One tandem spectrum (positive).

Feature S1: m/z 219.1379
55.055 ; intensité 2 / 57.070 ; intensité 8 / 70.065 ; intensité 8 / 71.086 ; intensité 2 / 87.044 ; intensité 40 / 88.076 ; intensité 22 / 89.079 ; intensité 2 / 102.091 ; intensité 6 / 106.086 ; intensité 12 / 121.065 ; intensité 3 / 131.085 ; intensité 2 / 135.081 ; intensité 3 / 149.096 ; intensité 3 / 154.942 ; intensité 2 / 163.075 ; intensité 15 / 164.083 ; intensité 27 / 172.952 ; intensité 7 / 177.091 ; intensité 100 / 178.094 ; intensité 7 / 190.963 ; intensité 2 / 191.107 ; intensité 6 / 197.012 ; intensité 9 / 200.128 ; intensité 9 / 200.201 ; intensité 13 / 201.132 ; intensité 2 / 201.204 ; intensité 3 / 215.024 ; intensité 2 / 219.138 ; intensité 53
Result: Neutral losses: C3H6 to 177.091, C4H8 to 163.075. Peaks explained: 177.091 C11H13O2+, 163.075 C10H11O2+, 87.044 C4H7O2+. Best ion formula, uncertain: C14H19O2+. Retention time: 77 s.
Candidates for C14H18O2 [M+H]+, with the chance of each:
- 2,2,7,7-tetramethyl-3,6-dihydrofuro[3,2-g][1]benzofuran, CC1(C)Cc2ccc3c(c2O1)OC(C)(C)C3: 10%
- something else: 90%

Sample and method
Mass spectrometer: Q Exactive
Method: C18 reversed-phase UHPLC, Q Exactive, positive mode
Run type: blank
Project: EMP 500 Metabolomics
Keywords: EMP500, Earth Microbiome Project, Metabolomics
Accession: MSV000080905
